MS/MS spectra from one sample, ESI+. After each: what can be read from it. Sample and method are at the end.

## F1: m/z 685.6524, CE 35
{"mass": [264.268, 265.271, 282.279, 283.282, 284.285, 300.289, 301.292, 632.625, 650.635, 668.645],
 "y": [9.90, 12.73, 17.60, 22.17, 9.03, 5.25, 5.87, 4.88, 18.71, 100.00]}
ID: Composition C42H86NO5+; not identified further. What was isolated is the M+1 isotope of that ion. RT = 9.9 min

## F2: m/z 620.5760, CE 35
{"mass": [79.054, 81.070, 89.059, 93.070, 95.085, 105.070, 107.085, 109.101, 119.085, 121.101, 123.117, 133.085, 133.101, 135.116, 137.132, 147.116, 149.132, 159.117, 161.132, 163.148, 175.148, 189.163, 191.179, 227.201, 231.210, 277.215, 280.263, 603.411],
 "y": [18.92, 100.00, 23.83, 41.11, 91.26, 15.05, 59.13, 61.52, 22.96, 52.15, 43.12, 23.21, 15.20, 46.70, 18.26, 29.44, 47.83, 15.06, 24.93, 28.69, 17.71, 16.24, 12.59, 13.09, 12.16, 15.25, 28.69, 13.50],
 "ion": ["C6H7+", "C6H9+", "", "C7H9+", "C7H11+", "C8H9+", "C8H11+", "C8H13+", "C9H11+", "C9H13+", "C9H15+", "", "", "C10H15+", "C10H17+", "C11H15+", "C11H17+", "C12H15+", "C12H17+", "C12H19+", "C13H19+", "C14H21+", "C14H23+", "", "C17H27+", "", "C18H34NO+", ""]}
ID: Ion formula probably C43H74NO+. Class: Prenol lipids. Confidence 0.76. RT = 9.9 min

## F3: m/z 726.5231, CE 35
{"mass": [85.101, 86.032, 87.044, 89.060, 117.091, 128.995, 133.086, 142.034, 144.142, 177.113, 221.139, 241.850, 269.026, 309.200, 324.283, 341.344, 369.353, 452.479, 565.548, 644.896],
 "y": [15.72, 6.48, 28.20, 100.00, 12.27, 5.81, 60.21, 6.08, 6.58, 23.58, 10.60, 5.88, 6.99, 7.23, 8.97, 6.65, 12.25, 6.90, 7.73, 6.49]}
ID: Fragments with one fitting formula: 87.044 C4H7O2+, 85.101 C6H13+. The spectrum may be mixed. RT = 9.9 min

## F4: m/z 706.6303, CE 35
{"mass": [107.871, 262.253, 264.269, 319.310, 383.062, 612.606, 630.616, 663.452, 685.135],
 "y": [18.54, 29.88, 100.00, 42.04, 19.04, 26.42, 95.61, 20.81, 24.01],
 "ion": ["", "", "C18H34N+", "", "", "C42H78NO+ loss of H7NaO4", "", "", ""]}
ID: Tentatively the lipid Cer 42:0;O4 (C42H85NO5, [M+Na]+). Another ion of the same compound would help confirm this. Confidence 0.53. RT = 10.0 min

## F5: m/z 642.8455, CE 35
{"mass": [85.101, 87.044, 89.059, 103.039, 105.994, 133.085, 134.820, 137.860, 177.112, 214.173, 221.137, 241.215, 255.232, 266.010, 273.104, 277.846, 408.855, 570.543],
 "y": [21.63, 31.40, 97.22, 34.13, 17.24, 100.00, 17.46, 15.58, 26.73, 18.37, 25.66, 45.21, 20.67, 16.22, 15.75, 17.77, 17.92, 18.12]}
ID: Fragments with one fitting formula: 103.039 C4H7O3+, 89.059 C4H9O2+, 87.044 C4H7O2+, 85.101 C6H13+. The spectrum may be mixed. RT = 10.0 min

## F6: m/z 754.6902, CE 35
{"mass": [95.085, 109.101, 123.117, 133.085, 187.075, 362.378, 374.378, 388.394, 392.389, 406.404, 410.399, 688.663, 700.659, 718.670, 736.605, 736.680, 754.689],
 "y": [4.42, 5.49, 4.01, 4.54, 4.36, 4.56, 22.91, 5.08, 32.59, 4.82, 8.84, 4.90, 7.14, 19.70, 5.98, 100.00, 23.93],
 "ion": ["C7H11+", "C8H13+", "C9H15+", "", "C12H11O2+", "C25H48N+", "C26H48N+", "", "C26H50NO+", "C27H52NO+", "C26H52NO2+", "", "C46H86NO3+ loss of 3 H2O", "C46H88NO4+ loss of 2 H2O", "", "C46H90NO5+ loss of H2O", "precursor"]}
ID: Tentatively the lipid Cer 46:1;O5 (C46H91NO6, [M+H]+). Confidence 0.88. RT = 10.0 min

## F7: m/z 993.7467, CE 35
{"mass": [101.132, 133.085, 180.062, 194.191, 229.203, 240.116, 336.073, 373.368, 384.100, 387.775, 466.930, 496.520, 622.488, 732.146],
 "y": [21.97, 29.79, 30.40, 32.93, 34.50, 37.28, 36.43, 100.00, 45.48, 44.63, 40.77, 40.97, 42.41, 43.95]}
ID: Fragments with one fitting formula: 101.132 C7H17+. RT = 10.0 min

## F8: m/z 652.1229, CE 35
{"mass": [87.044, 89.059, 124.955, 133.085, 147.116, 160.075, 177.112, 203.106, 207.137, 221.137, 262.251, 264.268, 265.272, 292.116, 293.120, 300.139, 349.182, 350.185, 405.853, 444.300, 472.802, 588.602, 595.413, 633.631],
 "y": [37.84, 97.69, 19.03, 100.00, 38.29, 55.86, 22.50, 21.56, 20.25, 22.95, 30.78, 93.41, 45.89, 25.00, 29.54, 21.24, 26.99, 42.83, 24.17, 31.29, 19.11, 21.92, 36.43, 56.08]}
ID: Fragments with one fitting formula: 147.116 C11H15+, 89.059 C4H9O2+, 87.044 C4H7O2+. RT = 10.0 min

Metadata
Organism or sample type: Homo sapiens
MS platform: Obitrap ID-X Tribrid
Sample: method: reversed-phase C18, positive ESI, lipidomics; clinical group: deceased body donor; material: tibial bone; time: 219 days post-mortem; decomposition stage: Skeletonised
Study: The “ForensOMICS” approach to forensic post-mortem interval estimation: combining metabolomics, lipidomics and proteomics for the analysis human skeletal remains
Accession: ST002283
